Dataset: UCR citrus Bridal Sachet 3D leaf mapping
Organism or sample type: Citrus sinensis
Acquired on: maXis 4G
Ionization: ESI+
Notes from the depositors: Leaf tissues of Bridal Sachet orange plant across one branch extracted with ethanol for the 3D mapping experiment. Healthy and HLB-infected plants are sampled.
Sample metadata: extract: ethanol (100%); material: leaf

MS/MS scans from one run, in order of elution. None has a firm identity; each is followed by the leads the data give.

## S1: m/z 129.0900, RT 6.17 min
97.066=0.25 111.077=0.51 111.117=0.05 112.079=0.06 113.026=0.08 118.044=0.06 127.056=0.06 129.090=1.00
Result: The ion is C7H13O2+. This scan alone may not settle the call.

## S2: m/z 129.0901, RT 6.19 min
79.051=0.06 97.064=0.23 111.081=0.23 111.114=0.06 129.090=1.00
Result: The ion is C7H13O2+. This scan alone may not settle the call. Confidence 0.90.
Peaks:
129.090 precursor
111.081 C7H11O+ loss of H2O
97.064 C6H9O+ loss of CH4O
Possible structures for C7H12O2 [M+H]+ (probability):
Methyl (Z)-3-hexenoate, CCC=CCC(=O)OC, p=0.21
4-Methoxycyclohexanone, COC1CCC(=O)CC1, p=0.04
2-methoxycyclohexanone, COC1CCCCC1=O, p=0.04
5-methoxy-4-methylpent-4-en-2-one, COC=C(C)CC(C)=O, p=0.03
5-methoxyhex-5-en-2-one, C=C(CCC(C)=O)OC, p=0.03
not listed, p=0.65

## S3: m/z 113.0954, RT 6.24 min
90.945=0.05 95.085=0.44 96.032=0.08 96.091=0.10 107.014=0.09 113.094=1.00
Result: Losses from the precursor: H2O to 95.085. Ranked ion formulas (unconfirmed): C7H13O+ (37% of fragment height). The first would be C7H12O as [M+H]+. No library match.

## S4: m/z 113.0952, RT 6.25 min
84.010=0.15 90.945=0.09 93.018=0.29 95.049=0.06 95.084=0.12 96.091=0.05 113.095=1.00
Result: Ion formula probably C7H13O+. This scan alone may not settle the call.

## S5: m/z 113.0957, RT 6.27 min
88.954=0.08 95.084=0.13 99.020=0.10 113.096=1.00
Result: C7H13O+; most likely C7H12O as [M+H]+. No structure assigned.

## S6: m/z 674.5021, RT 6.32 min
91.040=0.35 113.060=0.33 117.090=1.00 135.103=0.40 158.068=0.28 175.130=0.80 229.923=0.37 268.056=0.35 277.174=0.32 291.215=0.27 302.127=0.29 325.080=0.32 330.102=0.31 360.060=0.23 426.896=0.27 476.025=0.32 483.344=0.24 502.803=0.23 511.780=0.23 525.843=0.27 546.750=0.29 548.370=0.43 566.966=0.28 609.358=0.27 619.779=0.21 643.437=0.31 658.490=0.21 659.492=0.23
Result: The ion is C33H72NO12+. Another ion of the same compound would help confirm this.

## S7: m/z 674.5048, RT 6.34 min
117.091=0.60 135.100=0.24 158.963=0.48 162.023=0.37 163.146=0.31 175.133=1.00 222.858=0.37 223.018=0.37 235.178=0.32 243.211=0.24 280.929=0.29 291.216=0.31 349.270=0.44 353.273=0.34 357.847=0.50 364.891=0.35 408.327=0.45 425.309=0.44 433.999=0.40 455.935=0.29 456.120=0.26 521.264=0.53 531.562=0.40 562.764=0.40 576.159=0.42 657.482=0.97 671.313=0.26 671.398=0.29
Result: The ion is C33H72NO12+. Another ion of the same compound would help confirm this.

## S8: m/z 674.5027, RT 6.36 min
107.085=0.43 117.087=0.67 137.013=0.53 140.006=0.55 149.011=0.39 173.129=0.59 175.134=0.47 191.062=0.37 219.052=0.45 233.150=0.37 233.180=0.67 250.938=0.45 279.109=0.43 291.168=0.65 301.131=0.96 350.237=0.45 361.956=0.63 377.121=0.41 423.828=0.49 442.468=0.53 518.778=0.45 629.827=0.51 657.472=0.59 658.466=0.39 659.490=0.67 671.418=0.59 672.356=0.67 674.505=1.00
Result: The ion is C33H72NO12+. Another ion of the same compound would help confirm this. Some main peaks are unassigned, so the spectrum may be mixed.

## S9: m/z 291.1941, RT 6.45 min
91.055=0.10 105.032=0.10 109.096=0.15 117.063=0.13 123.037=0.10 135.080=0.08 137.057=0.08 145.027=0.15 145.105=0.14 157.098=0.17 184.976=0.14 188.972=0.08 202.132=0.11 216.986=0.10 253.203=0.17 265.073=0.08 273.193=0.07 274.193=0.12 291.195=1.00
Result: Ion formula probably C18H27O3+. This scan alone may not settle the call.

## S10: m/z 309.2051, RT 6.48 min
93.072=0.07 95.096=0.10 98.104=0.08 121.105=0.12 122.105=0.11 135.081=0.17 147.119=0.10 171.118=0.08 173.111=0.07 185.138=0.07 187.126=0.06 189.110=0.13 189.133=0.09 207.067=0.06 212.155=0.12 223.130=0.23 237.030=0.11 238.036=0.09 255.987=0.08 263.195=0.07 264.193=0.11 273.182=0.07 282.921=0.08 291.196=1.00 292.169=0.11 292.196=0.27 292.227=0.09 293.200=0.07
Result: Ion formula probably C18H29O4+. Confidence 0.64.
Peaks:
291.196 C18H27O3+ loss of H2O
273.182 C18H25O2+ loss of 2 H2O
223.130 C13H19O3+ loss of C5H10O
189.110 C9H17O4+
135.081 C9H11O+

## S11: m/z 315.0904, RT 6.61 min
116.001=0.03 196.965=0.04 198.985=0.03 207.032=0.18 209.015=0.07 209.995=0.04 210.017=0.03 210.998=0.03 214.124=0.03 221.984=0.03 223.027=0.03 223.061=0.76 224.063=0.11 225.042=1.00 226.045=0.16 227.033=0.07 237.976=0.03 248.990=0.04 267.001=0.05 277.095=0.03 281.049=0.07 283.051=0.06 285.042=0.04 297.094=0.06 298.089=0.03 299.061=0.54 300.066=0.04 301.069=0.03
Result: Likely siloxane background ion. Confidence 0.95.

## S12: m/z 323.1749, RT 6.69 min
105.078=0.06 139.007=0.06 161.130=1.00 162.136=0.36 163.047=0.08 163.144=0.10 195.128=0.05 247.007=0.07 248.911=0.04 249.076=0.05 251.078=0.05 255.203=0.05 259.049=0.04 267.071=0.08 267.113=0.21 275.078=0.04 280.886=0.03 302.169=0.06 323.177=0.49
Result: The ion is C20H23N2O2+. This scan alone may not settle the call.

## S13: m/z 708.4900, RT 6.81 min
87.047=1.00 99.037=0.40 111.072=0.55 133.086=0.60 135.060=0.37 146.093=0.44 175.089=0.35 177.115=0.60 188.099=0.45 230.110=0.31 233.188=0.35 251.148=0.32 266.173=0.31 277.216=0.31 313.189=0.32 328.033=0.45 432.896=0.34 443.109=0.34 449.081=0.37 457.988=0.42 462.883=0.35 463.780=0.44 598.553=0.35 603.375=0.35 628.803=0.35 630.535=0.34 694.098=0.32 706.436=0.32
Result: The ion is C36H70NO12+. This scan alone may not settle the call. Some main peaks are unassigned, so the spectrum may be mixed.

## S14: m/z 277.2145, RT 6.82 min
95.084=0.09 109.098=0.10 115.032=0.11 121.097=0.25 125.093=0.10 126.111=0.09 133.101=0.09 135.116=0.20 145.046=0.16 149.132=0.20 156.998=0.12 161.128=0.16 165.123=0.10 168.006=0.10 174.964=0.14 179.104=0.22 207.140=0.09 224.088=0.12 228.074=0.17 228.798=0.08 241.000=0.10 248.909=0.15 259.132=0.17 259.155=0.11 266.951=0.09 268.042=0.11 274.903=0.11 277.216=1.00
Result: The ion is C18H29O2+. This scan alone may not settle the call. Some main peaks are unassigned, so the spectrum may be mixed.

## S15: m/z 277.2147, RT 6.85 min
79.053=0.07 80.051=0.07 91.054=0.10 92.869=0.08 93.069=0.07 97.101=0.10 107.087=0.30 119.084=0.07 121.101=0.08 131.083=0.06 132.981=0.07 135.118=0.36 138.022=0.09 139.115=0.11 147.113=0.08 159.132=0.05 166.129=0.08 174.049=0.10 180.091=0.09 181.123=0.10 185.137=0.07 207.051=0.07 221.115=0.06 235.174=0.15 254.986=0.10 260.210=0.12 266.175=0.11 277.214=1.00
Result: Ion formula probably C18H29O2+.

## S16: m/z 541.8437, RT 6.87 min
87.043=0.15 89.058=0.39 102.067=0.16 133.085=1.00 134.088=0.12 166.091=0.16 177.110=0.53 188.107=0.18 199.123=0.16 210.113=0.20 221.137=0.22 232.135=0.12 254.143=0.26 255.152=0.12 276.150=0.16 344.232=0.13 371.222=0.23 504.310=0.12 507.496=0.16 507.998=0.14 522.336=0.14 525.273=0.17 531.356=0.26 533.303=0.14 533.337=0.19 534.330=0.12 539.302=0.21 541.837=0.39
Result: Small ions: 89.058 C4H9O2+, 87.043 C4H7O2+. Formula: undetermined. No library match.

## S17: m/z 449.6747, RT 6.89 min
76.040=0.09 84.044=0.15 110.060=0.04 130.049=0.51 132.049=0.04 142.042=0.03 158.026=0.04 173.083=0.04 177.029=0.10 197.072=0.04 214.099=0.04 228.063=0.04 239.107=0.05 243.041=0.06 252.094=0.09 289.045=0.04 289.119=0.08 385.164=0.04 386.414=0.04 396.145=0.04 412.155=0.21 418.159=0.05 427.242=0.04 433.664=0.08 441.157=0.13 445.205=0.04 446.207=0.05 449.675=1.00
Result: Small ions: 84.044 C4H6NO+, 76.040 C2H6NO2+. Formula: undetermined. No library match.

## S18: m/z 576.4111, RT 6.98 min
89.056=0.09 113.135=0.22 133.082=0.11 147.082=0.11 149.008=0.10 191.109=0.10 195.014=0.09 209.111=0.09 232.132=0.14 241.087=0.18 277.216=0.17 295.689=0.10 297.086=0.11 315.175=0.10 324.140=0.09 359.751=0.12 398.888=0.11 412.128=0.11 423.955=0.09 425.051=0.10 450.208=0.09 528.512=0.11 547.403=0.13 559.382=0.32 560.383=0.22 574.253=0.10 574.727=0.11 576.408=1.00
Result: Ion formula probably C30H58NO9+. This scan alone may not settle the call.

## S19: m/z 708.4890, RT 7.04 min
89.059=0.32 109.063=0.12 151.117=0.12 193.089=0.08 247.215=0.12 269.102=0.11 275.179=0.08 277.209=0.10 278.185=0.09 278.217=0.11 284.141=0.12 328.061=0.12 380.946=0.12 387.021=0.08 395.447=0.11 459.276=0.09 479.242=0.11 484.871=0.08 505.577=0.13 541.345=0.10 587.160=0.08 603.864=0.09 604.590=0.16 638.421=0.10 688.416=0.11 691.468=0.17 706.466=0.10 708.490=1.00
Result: The ion is C36H70NO12+. This scan alone may not settle the call.
